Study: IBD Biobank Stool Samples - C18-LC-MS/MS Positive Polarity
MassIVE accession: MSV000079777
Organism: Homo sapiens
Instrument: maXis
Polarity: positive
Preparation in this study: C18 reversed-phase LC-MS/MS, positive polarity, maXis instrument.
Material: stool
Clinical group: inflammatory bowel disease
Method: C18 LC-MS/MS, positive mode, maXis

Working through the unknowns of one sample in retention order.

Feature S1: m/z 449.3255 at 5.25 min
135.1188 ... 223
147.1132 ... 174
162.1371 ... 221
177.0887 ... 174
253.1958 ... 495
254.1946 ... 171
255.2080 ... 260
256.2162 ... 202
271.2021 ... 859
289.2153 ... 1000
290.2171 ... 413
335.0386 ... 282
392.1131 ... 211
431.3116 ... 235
Composition C27H45O5+; not identified further. Some main peaks are unassigned, so the spectrum may be mixed.

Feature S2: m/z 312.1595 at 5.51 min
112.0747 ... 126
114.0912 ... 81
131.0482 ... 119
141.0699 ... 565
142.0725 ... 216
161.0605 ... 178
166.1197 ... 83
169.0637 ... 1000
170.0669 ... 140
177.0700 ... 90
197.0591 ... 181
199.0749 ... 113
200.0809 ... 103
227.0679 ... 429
Tentatively Piperettine, O=C(C=CC=CC=Cc1ccc2c(c1)OCO2)N1CCCCC1 (C19H21NO3, [M+H]+). This scan alone may not settle the call. Confidence 0.66.
Fragment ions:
112.0747 C6H10NO+
114.0912 C6H12NO+
131.0482 C9H7O+
141.0699 C11H9+
169.0637 C12H9O+
177.0700 C14H9+
197.0591 C13H9O2+
199.0749 C13H11O2+
Possible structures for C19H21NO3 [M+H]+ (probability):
Piperettine, O=C(C=CC=CC=Cc1ccc2c(c1)OCO2)N1CCCCC1: 66%
other: 34%

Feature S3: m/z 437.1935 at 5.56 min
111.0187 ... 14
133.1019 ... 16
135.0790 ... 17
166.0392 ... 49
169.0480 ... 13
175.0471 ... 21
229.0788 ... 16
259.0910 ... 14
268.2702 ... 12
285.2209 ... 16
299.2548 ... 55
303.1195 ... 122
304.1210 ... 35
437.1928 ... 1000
Tentative composition C24H30NaO6+. This scan alone may not settle the call. Confidence 0.73.
Fragment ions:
133.1019 C10H13+
166.0392 C10H7NaO+•
285.2209 C20H29O+
303.1195 C15H20NaO5+
437.1928 precursor
Possible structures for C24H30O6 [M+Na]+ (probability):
Eplerenone, COC(=O)C1CC2=CC(=O)CCC2(C)C23OC2CC2(C)C(CCC24CCC(=O)O4)C13: 17%
Dimethyldibenzylidene sorbitol, Cc1ccc(C2OC3COC(c4ccc(C)c(C)c4)OC3C(C(O)CO)O2)cc1C: 7%
CCc1ccc(C2OC3COC(c4ccc(CC)cc4)OC3C(C(O)CO)O2)cc1: 4%
Cc1cc(C)cc(C2OC3COC(c4cc(C)cc(C)c4)OC3C(C(O)CO)O2)c1: 3%
other: 69%

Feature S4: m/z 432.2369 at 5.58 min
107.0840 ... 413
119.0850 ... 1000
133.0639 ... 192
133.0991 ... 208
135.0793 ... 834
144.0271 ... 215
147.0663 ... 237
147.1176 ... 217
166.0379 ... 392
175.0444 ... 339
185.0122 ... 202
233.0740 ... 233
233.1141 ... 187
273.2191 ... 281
Composition C24H34NO6+; not identified further.

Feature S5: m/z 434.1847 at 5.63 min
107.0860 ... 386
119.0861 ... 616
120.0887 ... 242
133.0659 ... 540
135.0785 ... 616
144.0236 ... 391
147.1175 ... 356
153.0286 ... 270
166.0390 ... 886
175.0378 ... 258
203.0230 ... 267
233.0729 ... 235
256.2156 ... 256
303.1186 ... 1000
Low-mass fragments fit 153.0286 C6H5N2O3+, 119.0861 C9H11+, 107.0860 C8H11+.

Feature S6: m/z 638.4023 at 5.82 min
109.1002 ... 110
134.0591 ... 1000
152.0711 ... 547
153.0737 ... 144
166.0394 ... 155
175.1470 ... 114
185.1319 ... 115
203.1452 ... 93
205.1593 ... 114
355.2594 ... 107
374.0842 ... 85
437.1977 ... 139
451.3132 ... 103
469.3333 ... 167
Tentative composition C38H56NO7+. Confidence 0.79.
Fragment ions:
109.1002 C8H13+
134.0591 C8H8NO+
152.0711 C8H10NO2+
175.1470 C13H19+
185.1319 C14H17+
205.1593 C14H21O+
469.3333 C33H43NO+•
Possible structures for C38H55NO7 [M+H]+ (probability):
CNc1ccccc1C(=O)OC1CC2(C)C(O)CC3(C)C4(C)CCC5C(C)(CO)C(O)CCC5(C)C4CC4OC43C2CC1(C)C=O: 5%
CNc1ccccc1C(=O)OC1CC2(C)C(O)CC3(C)C(C(=O)CC4C5(C)CCC(O)C(C)(CO)C5CCC43C)C2CC1(C)C=O: 5%
other: 90%

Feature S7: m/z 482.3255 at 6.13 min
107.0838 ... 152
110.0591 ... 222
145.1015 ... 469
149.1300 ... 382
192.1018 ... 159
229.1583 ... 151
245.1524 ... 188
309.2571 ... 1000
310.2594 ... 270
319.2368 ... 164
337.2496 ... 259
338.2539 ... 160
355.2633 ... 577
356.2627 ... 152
Low-mass fragments fit 145.1015 C11H13+.

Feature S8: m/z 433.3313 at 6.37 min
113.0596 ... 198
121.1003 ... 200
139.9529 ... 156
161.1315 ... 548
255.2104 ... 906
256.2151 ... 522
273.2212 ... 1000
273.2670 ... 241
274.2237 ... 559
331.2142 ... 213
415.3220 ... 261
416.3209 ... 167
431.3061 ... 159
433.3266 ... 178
Tentative composition C27H45O4+. Some main peaks are unassigned, so the spectrum may be mixed.

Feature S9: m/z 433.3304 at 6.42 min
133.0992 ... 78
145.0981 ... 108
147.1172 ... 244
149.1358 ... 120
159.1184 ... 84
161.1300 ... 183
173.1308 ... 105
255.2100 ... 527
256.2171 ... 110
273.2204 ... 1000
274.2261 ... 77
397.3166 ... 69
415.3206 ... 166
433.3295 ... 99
Tentative composition C27H45O4+. This scan alone may not settle the call. Confidence 0.88.
Fragment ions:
147.1172 C11H15+
255.2100 C19H27+
256.2171 C19H28+•
273.2204 C19H29O+
415.3206 C27H43O3+
433.3295 precursor
Possible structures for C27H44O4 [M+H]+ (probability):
CC1COC(C2(O)OC3CC4C5CCC6CC(O)CCC6(C)C5CCC4(C)C3C2C)C1: 12%
Barbourgenin, CC1C2C(CC3C4CCC5CC(O)CCC5(C)C4CCC32C)OC12CCC(CO)CO2: 7%
CC1COC2(OC3CC4C5CCC6CC(O)CCC6(C)C5CCC4(C)C3C2C)C(O)C1: 6%
CC1COC2(OC3CC4C5CCC6CC(O)CCC6(C)C5CCC4(C)C3C2C)C1CO: 4%
other: 71%

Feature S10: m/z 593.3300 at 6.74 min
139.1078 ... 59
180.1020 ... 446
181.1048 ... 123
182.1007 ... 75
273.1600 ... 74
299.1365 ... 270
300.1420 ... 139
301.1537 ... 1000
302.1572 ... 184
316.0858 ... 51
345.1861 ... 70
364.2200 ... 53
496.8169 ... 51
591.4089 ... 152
Tentative composition C33H45N4O6+. This scan alone may not settle the call. Confidence 0.75.
Fragment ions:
180.1020 C10H14NO2+
273.1600 C16H21N2O2+
299.1365 C14H21NO6+•
301.1537 C17H21N2O3+
345.1861 C24H25O2+
Possible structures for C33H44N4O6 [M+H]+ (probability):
Urobilinogen, CCC1=C(C)C(Cc2[nH]c(Cc3[nH]c(CC4NC(=O)C(C)=C4CC)c(C)c3CCC(=O)O)c(CCC(=O)O)c2C)NC1=O: 22%
CCC1=C(C)C(Cc2[nH]c(Cc3[nH]c(C=C4NC(O)C(C)C4CC)c(C)c3CCC(=O)O)c(CCC(=O)O)c2C)=NC1=O: 3%
other: 75%

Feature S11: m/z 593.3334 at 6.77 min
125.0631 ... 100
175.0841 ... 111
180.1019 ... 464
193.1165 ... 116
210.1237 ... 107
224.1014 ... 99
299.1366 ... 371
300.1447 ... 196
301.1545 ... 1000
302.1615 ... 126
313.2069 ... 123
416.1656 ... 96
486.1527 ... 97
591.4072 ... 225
Tentative composition C33H45N4O6+. Class: Tetrapyrroles and derivatives. Confidence 0.66.
Fragment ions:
180.1019 C10H14NO2+
210.1237 C10H16N3O2+
224.1014 C10H14N3O3+
300.1447 C14H22NO6+
301.1545 C17H21N2O3+
302.1615 C17H22N2O3+•
313.2069 C11H29N4O6+
Possible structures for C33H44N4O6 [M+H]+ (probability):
Urobilinogen, CCC1=C(C)C(Cc2[nH]c(Cc3[nH]c(CC4NC(=O)C(C)=C4CC)c(C)c3CCC(=O)O)c(CCC(=O)O)c2C)NC1=O: 22%
other: 78%

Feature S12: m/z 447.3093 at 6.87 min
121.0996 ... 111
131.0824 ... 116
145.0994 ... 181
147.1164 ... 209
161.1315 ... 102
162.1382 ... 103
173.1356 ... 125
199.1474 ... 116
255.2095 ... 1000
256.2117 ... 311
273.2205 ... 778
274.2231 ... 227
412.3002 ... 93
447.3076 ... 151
Low-mass fragments fit 161.1315 C12H17+, 147.1164 C11H15+.

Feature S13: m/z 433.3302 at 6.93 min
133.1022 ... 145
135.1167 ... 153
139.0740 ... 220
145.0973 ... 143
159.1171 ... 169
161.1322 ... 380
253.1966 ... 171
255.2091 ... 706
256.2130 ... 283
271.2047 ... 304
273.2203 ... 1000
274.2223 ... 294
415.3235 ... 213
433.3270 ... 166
Composition C27H45O4+; not identified further. This scan alone may not settle the call. Confidence 0.97.
Fragment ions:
135.1167 C10H15+
159.1171 C12H15+
161.1322 C12H17+
255.2091 C19H27+
271.2047 C19H27O+
273.2203 C19H29O+
433.3270 precursor

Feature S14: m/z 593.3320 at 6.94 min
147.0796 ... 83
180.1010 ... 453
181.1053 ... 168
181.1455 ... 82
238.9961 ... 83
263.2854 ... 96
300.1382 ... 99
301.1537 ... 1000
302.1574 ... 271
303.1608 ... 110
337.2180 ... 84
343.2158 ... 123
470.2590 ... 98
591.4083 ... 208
Tentative composition C33H45N4O6+. Class: Tetrapyrroles and derivatives. Confidence 0.84.
Fragment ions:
147.0796 C10H11O+
180.1010 C10H14NO2+
300.1382 C21H18NO+
301.1537 C17H21N2O3+
343.2158 C24H27N2+
Possible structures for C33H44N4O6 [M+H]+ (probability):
Urobilinogen, CCC1=C(C)C(Cc2[nH]c(Cc3[nH]c(CC4NC(=O)C(C)=C4CC)c(C)c3CCC(=O)O)c(CCC(=O)O)c2C)NC1=O: 30%
CCC1=C(C)C(Cc2[nH]c(Cc3[nH]c(C=C4NC(O)C(C)C4CC)c(C)c3CCC(=O)O)c(CCC(=O)O)c2C)=NC1=O: 4%
CCC1=C(C)C(Cc2[nH]c(Cc3[nH]c(C=C4NC(=O)C(C)C4CC)c(C)c3CCC(O)O)c(CCC(=O)O)c2C)=NC1=O: 4%
other: 62%

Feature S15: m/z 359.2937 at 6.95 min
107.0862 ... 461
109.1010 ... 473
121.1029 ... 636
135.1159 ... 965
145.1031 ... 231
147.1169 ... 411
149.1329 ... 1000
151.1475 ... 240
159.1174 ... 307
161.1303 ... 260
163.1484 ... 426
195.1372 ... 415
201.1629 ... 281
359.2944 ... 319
Ion C24H39O2+, likely [M+H]+ of C24H38O2; structure open. Class: Steroids and steroid derivatives. Confidence 0.71.
Fragment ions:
107.0862 C8H11+
109.1010 C8H13+
135.1159 C10H15+
147.1169 C11H15+
149.1329 C11H17+
151.1475 C11H19+
159.1174 C12H15+
163.1484 C12H19+
195.1372 C12H19O2+
201.1629 C15H21+
359.2944 precursor
Possible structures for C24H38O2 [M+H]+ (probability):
CC(CCC(=O)O)C1CCC2C3C=CC4CCCCC4(C)C3CCC12C: 9%
Bufanolide, CC12CCCCC1CCC1C2CCC2(C)C(C3CCC(=O)OC3)CCC12: 3%
other: 88%

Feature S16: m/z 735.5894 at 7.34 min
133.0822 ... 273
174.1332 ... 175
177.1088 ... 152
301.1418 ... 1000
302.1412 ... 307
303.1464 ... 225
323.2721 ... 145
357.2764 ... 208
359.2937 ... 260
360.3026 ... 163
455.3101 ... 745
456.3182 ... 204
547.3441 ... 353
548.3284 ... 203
Tentative composition C48H79O5+. This scan alone may not settle the call. Some main peaks are unassigned, so the spectrum may be mixed.

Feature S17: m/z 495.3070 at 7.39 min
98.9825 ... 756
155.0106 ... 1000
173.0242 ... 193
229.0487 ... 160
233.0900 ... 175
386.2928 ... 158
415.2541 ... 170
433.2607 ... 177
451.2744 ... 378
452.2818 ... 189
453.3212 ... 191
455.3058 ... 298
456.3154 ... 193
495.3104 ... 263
Tentative composition C24H48O8P+. This scan alone may not settle the call. Some main peaks are unassigned, so the spectrum may be mixed.

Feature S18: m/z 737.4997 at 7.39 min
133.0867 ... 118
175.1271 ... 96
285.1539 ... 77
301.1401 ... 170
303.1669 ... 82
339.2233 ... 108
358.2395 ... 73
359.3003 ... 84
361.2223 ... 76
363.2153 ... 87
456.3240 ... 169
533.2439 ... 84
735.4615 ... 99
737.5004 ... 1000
Tentative composition C36H74NaO13+. This ion alone may not settle the call.

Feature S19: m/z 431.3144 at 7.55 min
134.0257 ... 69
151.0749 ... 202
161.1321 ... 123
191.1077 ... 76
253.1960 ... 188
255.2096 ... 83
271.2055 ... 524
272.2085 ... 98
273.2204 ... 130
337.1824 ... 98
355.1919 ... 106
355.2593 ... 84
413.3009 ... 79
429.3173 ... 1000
Ion C27H43O4+, likely [M+H]+ of C27H42O4; structure open. Class: Steroids and steroid derivatives. This scan alone may not settle the call. Confidence 0.79.
Fragment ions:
151.0749 C9H11O2+
161.1321 C12H17+
253.1960 C19H25+
255.2096 C19H27+
271.2055 C19H27O+
273.2204 C19H29O+
Possible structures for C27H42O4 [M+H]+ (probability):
Isonarthogenin, CC1C2C(CC3C4CC=C5CC(O)CCC5(C)C4CCC32C)OC12CCC(CO)CO2: 5%
CC1C2C(CC3C4CCC5CC(O)CCC5(C)C4C=CC32C)OC12CCC(C)(O)CO2: 5%
CC(C=O)CCC1(O)OC2CC3C4CC=C5CC(O)CCC5(C)C4CCC3(C)C2C1C: 3%
Nuatigenin, CC1C2C(CC3C4CC=C5CC(O)CCC5(C)C4CCC32C)OC12CCC(C)(CO)O2: 3%
CC(CCC1OC2CC3C4CC=C5CC(O)CCC5(C)C4CCC3(C)C2C1C)C(=O)O: 3%
other: 81%

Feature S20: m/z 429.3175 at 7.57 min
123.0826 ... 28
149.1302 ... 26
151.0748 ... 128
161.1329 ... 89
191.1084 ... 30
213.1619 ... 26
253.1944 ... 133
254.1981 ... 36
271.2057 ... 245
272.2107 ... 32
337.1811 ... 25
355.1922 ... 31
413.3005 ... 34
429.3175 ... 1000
Low-mass fragments fit 161.1329 C12H17+.

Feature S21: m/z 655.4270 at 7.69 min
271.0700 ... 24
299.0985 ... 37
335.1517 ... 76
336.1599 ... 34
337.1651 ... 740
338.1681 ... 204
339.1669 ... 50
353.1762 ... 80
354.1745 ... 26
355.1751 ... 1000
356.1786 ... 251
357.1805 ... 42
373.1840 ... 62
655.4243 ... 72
Formula candidates: C33H59N4O9+ (98% of fragment height).

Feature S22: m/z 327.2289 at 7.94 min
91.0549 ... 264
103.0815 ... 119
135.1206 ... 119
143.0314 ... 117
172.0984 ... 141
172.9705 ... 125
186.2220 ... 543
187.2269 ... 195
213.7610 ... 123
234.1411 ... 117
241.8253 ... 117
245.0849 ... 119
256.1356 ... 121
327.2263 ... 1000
Low-mass fragments fit 91.0549 C7H7+.

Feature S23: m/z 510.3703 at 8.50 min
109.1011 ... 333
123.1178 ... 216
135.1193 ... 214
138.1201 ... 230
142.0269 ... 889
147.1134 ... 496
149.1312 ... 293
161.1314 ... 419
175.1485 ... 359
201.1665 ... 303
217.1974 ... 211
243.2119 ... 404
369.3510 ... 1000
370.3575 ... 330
Tentatively CC(C)CCCC(C)C1CCC2C3CC=C4CC(OP(=O)(O)OCCN)CCC4(C)C3CCC12C (C29H52NO4P, [M+H]+). Class: Steroids and steroid derivatives. Confidence 0.54.
Fragment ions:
109.1011 C8H13+
142.0269 C2H9NO4P+
149.1312 C11H17+
161.1314 C12H17+
175.1485 C13H19+
369.3510 C27H45+
Possible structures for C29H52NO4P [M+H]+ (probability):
CC(C)CCCC(C)C1CCC2C3CC=C4CC(OP(=O)(O)OCCN)CCC4(C)C3CCC12C: 54%
CC(C)CCCC(C)C1CCC2C3CC=C4CC(NCCOP(=O)(O)O)CCC4(C)C3CCC12C (in silico): 4%
other: 42%

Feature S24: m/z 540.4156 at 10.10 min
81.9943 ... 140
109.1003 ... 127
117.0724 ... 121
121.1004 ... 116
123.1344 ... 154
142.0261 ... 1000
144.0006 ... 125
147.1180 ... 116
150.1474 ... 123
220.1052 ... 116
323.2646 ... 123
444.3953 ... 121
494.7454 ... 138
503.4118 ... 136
Low-mass fragments fit 121.1004 C9H13+, 109.1003 C8H13+.

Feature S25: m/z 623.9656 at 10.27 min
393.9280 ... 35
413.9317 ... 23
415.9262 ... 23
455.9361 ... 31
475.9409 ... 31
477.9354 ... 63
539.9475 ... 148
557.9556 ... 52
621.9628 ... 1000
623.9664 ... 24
Reads as inorganic or metal-containing ion. Confidence 0.80.

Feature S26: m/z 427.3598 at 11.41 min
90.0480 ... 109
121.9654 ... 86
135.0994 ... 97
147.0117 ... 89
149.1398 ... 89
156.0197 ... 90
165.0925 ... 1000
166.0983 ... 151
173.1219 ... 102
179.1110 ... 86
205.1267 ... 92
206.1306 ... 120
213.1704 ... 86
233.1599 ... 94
Low-mass fragments fit 149.1398 C5H17N4O+.

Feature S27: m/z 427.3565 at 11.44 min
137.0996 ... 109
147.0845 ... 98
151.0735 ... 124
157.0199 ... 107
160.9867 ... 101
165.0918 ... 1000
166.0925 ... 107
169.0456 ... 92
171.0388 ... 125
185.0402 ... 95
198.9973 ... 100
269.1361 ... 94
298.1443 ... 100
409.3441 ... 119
Tentative composition C29H47O2+.

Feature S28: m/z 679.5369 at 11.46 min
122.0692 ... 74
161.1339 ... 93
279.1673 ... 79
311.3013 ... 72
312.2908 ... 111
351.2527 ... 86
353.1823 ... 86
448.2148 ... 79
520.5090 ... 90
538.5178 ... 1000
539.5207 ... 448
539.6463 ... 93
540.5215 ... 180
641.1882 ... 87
A weak lead: PE-Cer 34:0;O3, C36H75N2O7P, [M+H]+. Confidence 0.59.
Fragment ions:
312.2908 C19H38NO2+
351.2527 C21H35O4+
353.1823 C14H30N2O6P+
520.5090 C34H66NO2+
538.5178 C34H68NO3+

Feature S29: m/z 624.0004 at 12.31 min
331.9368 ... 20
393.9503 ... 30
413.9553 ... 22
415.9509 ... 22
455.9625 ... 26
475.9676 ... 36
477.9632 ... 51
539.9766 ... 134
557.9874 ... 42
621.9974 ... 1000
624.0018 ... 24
Reads as inorganic or metal-containing ion. Confidence 0.80.
